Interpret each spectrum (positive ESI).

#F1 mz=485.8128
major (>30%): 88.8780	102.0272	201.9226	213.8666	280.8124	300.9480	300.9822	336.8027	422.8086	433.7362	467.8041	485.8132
Likely inorganic or metal-containing ion. Confidence 0.65. RT 191 s. CE 40.

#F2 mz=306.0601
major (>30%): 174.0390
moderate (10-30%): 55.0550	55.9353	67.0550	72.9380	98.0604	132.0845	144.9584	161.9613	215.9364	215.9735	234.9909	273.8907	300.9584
Best ion formula, uncertain: C10H13KN5O4+. Another ion of the same compound would help confirm this. The spectrum may be mixed. RT 191 s. CE 40.

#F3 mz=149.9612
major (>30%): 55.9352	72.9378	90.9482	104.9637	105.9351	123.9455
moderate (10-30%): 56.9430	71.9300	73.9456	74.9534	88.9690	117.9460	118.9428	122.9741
Likely inorganic or metal-containing ion. Confidence 0.80. RT 191 s. CE 40.

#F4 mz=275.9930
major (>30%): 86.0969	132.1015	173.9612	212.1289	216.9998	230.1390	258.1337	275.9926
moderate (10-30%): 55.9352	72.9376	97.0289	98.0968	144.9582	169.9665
Likely inorganic or metal-containing ion. A better scan would help confirm this. Confidence 0.78. The spectrum may be mixed. RT 191 s. CE 40.

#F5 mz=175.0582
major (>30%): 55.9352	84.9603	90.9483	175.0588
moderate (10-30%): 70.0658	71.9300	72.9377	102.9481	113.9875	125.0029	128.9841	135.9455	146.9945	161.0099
Low-mass fragments fit 70.0658 C4H8N+. Possible markers: 70.0658 (proline immonium). The spectrum may be mixed. RT 192 s. CE 40.

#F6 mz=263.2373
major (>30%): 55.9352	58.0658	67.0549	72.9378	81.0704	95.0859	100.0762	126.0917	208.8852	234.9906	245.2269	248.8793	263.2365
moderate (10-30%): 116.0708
Mass differences fit H2O to 245.2269. Low-mass fragments fit 95.0859 C7H11+, 81.0704 C6H9+, 67.0549 C5H7+, 58.0658 C3H8N+. The spectrum may be mixed. RT 192 s. CE 40.

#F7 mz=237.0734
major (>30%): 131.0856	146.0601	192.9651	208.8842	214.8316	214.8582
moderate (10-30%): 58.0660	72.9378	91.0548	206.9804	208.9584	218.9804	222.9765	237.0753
Low-mass fragments fit 91.0548 C7H7+. Possible markers: 91.0548 (benzyl or tropylium). The spectrum may be mixed. RT 192 s. CE 40.

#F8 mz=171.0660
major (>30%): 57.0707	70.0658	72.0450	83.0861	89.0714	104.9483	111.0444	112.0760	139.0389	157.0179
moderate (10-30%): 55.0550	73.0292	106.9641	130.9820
Mass differences fit C2H4O2 to 111.0444. Low-mass fragments fit 111.0444 C6H7O2+, 89.0714 C3H9N2O+, 83.0861 C6H11+, 73.0292 C3H5O2+, 57.0707 C4H9+, 55.0550 C4H7+. The spectrum may be mixed. RT 192 s. CE 40.

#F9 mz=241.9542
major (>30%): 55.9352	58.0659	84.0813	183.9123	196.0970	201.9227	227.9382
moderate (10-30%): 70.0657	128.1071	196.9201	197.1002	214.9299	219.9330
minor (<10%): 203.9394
Likely iron adduct ion: FeC4H10O6S+. Confidence 0.90. The spectrum may be mixed. RT 192 s. CE 40.

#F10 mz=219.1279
major (>30%): 72.0815 [C4H10N+]	148.0757	159.0949 [C7H15N2S+ loss of CH4N2O]	160.0783
moderate (10-30%): 73.0648 [C4H9O+]	74.0601 [C3H8NO+]	118.9429	130.9782	132.9787	158.9734	159.9742	176.9833	177.9572	217.2596
Best ion formula, uncertain: C8H19N4OS+. This spectrum alone may not be enough to confirm it. Confidence 0.75. The spectrum may be mixed. RT 193 s. CE 40.

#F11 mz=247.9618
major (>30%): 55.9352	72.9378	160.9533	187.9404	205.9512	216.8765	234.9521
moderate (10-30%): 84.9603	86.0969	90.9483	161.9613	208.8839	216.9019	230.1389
Likely inorganic or metal-containing ion. Confidence 0.80. The spectrum may be mixed. RT 193 s. CE 40.

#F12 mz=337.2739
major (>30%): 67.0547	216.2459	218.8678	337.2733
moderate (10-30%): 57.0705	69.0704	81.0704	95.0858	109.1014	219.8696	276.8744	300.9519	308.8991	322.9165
Composition C21H37O3+; not identified further. A better scan would help confirm this. The spectrum may be mixed. RT 193 s. CE 40.

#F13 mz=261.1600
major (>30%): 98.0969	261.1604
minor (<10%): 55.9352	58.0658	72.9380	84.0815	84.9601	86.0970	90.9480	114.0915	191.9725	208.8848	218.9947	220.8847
Low-mass fragments fit 114.0915 C6H12NO+, 98.0969 C6H12N+, 86.0970 C5H12N+, 84.0815 C5H10N+. Candidate ion formulas, none certain: C15H21N2O2+ (score 0.50, explains 48%). RT 193 s. CE 40.

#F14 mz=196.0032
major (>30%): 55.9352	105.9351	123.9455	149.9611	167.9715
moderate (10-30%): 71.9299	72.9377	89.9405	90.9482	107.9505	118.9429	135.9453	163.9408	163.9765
Likely inorganic or metal-containing ion. Confidence 0.80. RT 193 s. CE 40.

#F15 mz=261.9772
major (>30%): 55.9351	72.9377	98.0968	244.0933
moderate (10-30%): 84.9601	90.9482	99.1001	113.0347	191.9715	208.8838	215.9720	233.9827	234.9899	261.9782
Likely inorganic or metal-containing ion. Confidence 0.80. The spectrum may be mixed. RT 193 s. CE 40.

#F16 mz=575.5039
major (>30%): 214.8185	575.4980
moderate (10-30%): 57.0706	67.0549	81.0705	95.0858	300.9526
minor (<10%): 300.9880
Low-mass fragments fit 95.0858 C7H11+, 81.0705 C6H9+, 67.0549 C5H7+, 57.0706 C4H9+. RT 193 s. CE 40.

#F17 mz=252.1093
major (>30%): 136.0617 [C5H6N5+]
minor (<10%): 73.0288	90.0914	99.0441	104.1070	117.0546	137.0656	162.0776 [C7H8N5+ loss of C3H6O3]	188.0573	192.0518	237.9092	252.1095 [C10H14N5O3+ (precursor)]
Tentatively Deoxyadenosine, Nc1ncnc2c1ncn2C1CC(O)C(CO)O1 (C10H13N5O3, [M+H]+). Confidence 0.55. RT 194 s. CE 40.
Structure candidates for C10H13N5O3 [M+H]+, most likely first: Deoxyadenosine, Nc1ncnc2c1ncn2C1CC(O)C(CO)O1 (55%); 5'-deoxyadenosine, CC1OC(n2cnc3c(N)ncnc32)C(O)C1O (5%); none of these (40%)

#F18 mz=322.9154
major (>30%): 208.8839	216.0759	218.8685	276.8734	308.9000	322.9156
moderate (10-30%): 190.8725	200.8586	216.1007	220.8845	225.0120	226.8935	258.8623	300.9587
Likely inorganic or metal-containing ion. Confidence 0.80. RT 194 s. CE 40.

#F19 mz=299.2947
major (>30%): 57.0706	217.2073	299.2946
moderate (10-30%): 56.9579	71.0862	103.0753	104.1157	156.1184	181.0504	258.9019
Best ion formula, uncertain: C19H39O2+. RT 194 s. CE 40.

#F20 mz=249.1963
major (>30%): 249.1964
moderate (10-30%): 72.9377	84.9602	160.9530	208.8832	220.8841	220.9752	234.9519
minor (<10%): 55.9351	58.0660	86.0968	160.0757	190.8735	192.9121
Likely inorganic or metal-containing ion. Confidence 0.80. The spectrum may be mixed. RT 194 s. CE 40.

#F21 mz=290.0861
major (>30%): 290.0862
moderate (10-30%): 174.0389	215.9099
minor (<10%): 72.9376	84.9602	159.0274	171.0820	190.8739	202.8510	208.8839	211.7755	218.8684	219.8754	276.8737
Composition C10H13N5NaO4+; not identified further. A better scan would help confirm this. RT 194 s. CE 40.

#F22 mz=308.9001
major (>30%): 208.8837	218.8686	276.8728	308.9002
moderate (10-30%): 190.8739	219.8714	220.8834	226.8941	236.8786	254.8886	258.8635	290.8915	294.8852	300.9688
Likely inorganic or metal-containing ion. Confidence 0.80. RT 194 s. CE 40.

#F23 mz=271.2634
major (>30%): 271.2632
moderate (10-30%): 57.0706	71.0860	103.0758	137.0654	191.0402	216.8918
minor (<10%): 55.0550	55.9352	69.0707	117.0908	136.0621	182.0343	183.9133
Likely formula C17H34O2 ([M+H]+, ion C17H35O2+). RT 194 s. CE 40.

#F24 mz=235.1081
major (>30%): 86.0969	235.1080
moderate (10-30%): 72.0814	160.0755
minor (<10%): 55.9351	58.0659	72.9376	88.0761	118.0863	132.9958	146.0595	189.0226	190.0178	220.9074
Likely formula C12H14N2O3 ([M+H]+, ion C12H15N2O3+). The spectrum may be mixed. RT 194 s. CE 40.

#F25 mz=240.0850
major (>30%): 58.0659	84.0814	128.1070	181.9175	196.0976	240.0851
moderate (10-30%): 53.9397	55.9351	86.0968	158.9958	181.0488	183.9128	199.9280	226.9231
Low-mass fragments fit 86.0968 C5H12N+, 84.0814 C5H10N+, 58.0659 C3H8N+. Possible markers: 84.0814 (lysine or pipecolate immonium). RT 195 s. CE 40.

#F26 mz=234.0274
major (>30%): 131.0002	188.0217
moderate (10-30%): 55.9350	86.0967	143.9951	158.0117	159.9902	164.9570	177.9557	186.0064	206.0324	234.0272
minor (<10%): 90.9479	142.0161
Mass differences fit CO to 206.0324, CH2O2 to 188.0217. Candidate ion formulas, none certain: C6H9N3O5P+ (score 0.65, explains 55%). Top candidate: [M+H]+ of C6H8N3O5P. Assuming C6H9N3O5P+: fragments: 206.0324 C5H9N3O4P+, 188.0217 C5H7N3O3P+, 186.0064 C5H5N3O3P+, 159.9902 C3H3N3O3P+. RT 195 s. CE 40.

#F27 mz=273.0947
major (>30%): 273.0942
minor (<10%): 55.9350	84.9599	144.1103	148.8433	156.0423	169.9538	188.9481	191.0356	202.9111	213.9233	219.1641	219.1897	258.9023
Likely inorganic or metal-containing ion. A better scan would help confirm this. Confidence 0.78. RT 195 s. CE 40.

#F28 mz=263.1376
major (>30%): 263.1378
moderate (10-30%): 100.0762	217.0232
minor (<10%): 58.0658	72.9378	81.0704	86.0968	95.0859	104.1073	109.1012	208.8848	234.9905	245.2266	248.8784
Best ion formula, uncertain: C12H20N2NaO3+. Another ion of the same compound would help confirm this. The spectrum may be mixed. RT 195 s. CE 40.

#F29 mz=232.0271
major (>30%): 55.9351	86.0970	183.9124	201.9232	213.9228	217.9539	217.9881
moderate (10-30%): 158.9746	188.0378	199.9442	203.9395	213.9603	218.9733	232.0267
Likely inorganic or metal-containing ion. Confidence 0.80. The spectrum may be mixed. RT 195 s. CE 40.

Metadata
Organism or sample type: Triticum aestivum
Mass spectrometer: Thermo Q Exactive HF-X Orbitrap
Material: grain
Strain: Zhoumai 22
Extract: 80% methanol
Method: positive polarity, C18
Run details: cultivar: ZM22; chromatography: Reversed phase; Thermo Hypersil GOLD C18 (100 x 2.1mm, 1.9um)
Dataset: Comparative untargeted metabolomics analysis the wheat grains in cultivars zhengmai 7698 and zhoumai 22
